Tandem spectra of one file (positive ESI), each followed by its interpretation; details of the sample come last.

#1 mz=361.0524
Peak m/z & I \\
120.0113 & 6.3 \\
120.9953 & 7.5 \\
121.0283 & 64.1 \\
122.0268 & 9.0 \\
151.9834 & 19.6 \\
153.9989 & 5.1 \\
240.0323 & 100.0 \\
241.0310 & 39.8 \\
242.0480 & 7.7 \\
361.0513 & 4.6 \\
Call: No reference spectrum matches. Tentative formulas, best first: C13H17N2O6S2+ 0.87. The first would be C13H16N2O6S2 as [M+H]+. Assuming C13H17N2O6S2+: fragment formulas: 242.0480 C10H12NO4S+, 241.0310 C6H13N2O4S2+, 240.0323 C10H10NO4S+, 151.9834 C3H6NO2S2+, 122.0268 C3H8NO2S+, 121.0283 C7H5O2+. It comes off at 110 s.

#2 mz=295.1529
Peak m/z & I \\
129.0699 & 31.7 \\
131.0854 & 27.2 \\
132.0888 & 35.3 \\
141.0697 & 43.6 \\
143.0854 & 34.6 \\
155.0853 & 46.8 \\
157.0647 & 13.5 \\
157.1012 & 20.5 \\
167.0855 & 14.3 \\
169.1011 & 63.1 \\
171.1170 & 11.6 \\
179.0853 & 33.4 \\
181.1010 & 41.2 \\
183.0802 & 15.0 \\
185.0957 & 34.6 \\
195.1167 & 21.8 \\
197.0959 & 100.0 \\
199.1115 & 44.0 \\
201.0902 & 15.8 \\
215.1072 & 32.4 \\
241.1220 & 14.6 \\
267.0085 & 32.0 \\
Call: Best ion formula, uncertain: C16H23O5+. Another ion of the same compound would help confirm this. Estimated probability 0.65. It comes off at 159 s.

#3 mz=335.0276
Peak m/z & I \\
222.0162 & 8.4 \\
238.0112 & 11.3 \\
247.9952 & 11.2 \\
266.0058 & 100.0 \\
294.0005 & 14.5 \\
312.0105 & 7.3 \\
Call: Likely metal adduct ion. Estimated probability 0.55. It comes off at 65 s.

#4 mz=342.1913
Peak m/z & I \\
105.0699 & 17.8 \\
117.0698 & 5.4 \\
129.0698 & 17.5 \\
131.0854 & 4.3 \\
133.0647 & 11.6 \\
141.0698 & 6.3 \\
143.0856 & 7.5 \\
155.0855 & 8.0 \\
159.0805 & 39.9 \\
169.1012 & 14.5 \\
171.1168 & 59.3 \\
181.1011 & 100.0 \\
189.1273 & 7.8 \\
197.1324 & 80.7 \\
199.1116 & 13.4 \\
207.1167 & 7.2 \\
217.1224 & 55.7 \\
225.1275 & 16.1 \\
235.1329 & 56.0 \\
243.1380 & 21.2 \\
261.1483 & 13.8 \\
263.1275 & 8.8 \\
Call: Fragment formulas: 235.1329 C14H19O3+, 217.1224 C14H17O2+, 197.1324 C15H17+, 181.1011 C14H13+, 171.1168 C13H15+, 159.0805 C11H11O+. Likely formula C17H24O6 ([M+NH4]+, ion C17H28NO6+). Estimated probability 0.84. It comes off at 189 s.

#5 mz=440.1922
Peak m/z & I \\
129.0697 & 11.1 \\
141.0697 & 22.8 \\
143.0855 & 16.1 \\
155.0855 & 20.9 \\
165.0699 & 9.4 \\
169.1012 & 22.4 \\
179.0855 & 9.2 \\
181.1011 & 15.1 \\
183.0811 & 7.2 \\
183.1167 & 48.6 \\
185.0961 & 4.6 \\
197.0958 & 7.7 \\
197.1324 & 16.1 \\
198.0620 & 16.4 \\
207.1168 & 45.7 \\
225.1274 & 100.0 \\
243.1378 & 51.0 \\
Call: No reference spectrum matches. Tentative formulas, best first: C21H30NO9+ 0.80. The first would be C21H26O9 as [M+NH4]+. Low-mass fragments fit 169.1012 C13H13+, 155.0855 C12H11+, 141.0697 C11H9+. It comes off at 194 s.

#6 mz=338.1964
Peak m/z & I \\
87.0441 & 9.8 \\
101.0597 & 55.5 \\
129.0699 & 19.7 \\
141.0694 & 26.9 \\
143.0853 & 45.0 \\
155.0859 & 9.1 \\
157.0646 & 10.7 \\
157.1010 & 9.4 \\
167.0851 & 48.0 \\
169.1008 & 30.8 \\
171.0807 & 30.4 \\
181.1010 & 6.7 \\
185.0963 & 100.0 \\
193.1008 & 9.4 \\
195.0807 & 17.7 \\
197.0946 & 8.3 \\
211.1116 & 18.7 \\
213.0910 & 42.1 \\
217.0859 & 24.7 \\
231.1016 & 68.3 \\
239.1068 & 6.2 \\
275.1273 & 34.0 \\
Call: Assigned ions: 185.0963 C13H13O+, 167.0851 C13H11+, 143.0853 C11H11+, 101.0597 C5H9O2+. Best ion formula, uncertain: C18H28NO5+. Estimated probability 0.84. It comes off at 188 s.

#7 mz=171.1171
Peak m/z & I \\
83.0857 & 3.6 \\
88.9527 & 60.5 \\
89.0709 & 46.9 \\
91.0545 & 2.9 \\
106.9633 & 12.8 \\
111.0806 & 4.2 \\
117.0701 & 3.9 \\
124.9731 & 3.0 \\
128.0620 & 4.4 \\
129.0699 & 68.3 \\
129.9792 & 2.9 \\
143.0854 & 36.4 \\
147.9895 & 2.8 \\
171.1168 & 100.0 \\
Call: Best ion formula, uncertain: C13H15+. May be an in-source fragment. It comes off at 188 s.

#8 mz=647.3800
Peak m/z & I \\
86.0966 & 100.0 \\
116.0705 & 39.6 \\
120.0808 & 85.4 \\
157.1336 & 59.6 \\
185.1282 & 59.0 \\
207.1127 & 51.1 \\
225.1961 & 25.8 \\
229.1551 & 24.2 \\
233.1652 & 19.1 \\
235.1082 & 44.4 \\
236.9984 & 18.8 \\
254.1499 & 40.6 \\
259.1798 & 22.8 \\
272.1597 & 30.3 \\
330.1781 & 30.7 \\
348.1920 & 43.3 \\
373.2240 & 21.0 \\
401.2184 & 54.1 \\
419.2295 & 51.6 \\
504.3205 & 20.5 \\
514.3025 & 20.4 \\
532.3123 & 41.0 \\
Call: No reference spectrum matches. No formula scored well. Low-mass fragments fit 157.1336 C8H17N2O+, 120.0808 C8H10N+, 86.0966 C5H12N+. Commonly read as 120.0808 (phenylalanine immonium), 86.0966 (leucine or isoleucine immonium), though other structures fit. It comes off at 193 s.

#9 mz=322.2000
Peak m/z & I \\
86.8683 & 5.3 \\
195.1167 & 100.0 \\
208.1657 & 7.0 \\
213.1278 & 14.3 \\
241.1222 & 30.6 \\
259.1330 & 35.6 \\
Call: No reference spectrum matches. Tentative formulas, best first: C18H28NO4+ 0.38. It comes off at 175 s.

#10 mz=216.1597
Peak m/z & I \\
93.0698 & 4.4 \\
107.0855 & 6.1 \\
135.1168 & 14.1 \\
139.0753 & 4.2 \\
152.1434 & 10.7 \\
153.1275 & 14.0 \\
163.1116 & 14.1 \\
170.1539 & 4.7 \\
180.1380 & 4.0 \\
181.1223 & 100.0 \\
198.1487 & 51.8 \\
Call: Best ion formula, uncertain: C11H22NO3+. This spectrum alone may not be enough to confirm it. Estimated probability 0.61. It comes off at 179 s.
Candidates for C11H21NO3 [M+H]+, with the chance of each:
- 11-amino-11-oxoundecanoic acid, NC(=O)CCCCCCCCCC(=O)O (in silico) (0.10)
- none of these (0.90)

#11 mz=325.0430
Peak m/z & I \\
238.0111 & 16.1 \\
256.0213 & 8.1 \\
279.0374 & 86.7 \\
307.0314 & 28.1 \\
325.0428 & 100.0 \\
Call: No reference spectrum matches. Tentative formulas, best first: C9H14N2O9P+ 0.41; C14H8F3N2O4+ 0.38; C14H10N2NaO6+ 0.10. Mass differences fit H2O to 307.0314, CH2O2 to 279.0374. It comes off at 61 s.

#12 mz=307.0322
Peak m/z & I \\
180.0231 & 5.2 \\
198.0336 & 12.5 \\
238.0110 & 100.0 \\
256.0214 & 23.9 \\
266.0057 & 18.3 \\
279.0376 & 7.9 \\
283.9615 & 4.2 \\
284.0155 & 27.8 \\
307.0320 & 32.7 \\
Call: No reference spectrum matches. Tentative formulas, best first: C9H12N2O8P+ 0.60; C10H12ClN2O7+ 0.08. The first would be C9H11N2O8P as [M+H]+. Assuming C9H12N2O8P+: assigned ions: 279.0376 C8H12N2O7P+, 266.0057 C7H9NO8P+, 238.0110 C6H9NO7P+. It comes off at 138 s.

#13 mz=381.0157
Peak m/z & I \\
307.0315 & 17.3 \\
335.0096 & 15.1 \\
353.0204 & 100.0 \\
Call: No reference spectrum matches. Tentative formulas, best first: C12H14ClN2O8S+ 0.19; C17H18BrO3S+ 0.18; C11H14N2O9PS+ 0.10. Mass differences fit CO to 353.0204, CH2O2 to 335.0096. It comes off at 121 s.

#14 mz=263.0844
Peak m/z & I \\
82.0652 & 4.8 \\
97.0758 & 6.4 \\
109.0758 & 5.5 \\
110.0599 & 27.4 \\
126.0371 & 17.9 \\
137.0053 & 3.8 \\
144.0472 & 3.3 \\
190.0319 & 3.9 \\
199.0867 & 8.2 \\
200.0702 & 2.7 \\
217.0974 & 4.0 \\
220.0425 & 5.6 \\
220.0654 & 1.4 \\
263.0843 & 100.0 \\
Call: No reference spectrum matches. Tentative formulas, best first: C13H15N2O2S+ 0.88. Assuming C13H15N2O2S+: fragments: 220.0425 C11H10NO2S+, 199.0867 C12H11N2O+, 126.0371 C6H8NS+, 110.0599 C6H8NO+, 109.0758 C6H9N2+, 97.0758 C5H9N2+. It comes off at 142 s.

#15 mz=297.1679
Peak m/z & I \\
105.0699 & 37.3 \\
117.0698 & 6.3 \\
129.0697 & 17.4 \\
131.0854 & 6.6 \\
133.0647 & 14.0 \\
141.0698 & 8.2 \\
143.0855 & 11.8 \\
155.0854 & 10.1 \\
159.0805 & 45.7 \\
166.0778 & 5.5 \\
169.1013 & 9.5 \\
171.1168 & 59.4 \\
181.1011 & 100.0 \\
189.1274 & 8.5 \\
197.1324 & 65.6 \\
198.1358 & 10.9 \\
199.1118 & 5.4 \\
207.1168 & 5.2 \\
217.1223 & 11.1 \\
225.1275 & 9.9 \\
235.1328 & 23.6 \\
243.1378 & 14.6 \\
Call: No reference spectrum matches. No formula scored well. Low-mass fragments fit 171.1168 C13H15+, 129.0697 C10H9+, 105.0699 C8H9+. It comes off at 170 s.

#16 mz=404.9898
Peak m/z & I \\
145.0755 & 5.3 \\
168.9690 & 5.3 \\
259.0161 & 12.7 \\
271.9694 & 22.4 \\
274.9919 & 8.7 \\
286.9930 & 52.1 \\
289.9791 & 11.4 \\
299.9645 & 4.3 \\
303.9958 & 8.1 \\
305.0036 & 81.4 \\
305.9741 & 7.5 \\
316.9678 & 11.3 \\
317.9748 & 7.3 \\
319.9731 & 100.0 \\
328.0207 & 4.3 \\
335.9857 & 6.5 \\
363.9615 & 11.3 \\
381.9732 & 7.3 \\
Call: Likely iron adduct ion: FeC16H13O9+. Estimated probability 0.66. It comes off at 154 s.

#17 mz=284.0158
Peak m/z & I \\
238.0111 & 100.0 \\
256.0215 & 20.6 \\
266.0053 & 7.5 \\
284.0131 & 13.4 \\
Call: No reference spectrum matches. Tentative formulas, best first: C10H10N3O3S2+ 0.63; C7H11NO9P+ 0.18; C9H11KNO7+ 0.09. The first would be C10H9N3O3S2 as [M+H]+. Assuming C10H10N3O3S2+: main product ions: 266.0053 C10H8N3O2S2+, 256.0215 C9H10N3O2S2+, 238.0111 C9H8N3OS2+. Mass differences fit CO to 256.0215, CH2O2 to 238.0111. It comes off at 67 s.

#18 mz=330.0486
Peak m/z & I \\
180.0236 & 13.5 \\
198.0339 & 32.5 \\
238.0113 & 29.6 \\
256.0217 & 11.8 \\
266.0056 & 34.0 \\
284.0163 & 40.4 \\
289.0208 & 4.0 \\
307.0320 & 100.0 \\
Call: Likely iron adduct ion: FeC8H20NO9+. Estimated probability 0.65. It comes off at 150 s.

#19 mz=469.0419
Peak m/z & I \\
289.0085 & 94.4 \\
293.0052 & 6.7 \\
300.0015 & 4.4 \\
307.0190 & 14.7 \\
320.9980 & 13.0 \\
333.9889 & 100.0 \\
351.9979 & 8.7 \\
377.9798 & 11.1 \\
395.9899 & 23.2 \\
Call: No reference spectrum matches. Tentative formulas, best first: C14H19N2O12P2+ 0.10. Mass differences fit C3H9NO2 to 377.9798. It comes off at 157 s.

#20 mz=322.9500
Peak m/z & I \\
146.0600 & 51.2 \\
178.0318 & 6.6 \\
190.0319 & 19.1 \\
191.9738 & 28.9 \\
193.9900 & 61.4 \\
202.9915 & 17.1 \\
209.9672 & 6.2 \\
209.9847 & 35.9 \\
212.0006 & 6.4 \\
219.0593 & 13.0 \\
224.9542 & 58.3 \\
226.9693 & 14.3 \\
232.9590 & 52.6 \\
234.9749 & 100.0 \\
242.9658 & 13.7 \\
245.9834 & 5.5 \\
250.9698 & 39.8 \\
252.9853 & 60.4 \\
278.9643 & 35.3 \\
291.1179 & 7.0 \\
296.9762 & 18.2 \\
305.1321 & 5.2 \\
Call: Likely inorganic or metal-containing ion. Estimated probability 0.65. It comes off at 162 s.

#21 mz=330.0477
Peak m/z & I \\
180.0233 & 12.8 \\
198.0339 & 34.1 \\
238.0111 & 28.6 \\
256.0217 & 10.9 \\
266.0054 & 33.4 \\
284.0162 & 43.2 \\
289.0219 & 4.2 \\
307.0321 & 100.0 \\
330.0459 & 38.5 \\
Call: Likely iron adduct ion: FeC8H20NO9+. Estimated probability 0.65. It comes off at 117 s.

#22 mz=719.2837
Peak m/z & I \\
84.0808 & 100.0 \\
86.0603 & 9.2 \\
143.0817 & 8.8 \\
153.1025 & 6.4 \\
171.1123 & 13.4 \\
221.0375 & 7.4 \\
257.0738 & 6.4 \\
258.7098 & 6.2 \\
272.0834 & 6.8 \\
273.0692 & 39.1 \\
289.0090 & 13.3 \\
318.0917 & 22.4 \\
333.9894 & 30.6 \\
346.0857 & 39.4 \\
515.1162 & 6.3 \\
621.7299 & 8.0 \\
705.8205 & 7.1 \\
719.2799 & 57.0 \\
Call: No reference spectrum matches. No formula scored well. Low-mass fragments fit 143.0817 C6H11N2O2+, 86.0603 C4H8NO+, 84.0808 C5H10N+. Commonly read as 84.0808 (lysine or pipecolate immonium), though other structures fit. It comes off at 176 s.

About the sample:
Organism: Pseudomonas
MS platform: Q Exactive
Fraction: 1
Study: Fractions Pseudomonas
Accession: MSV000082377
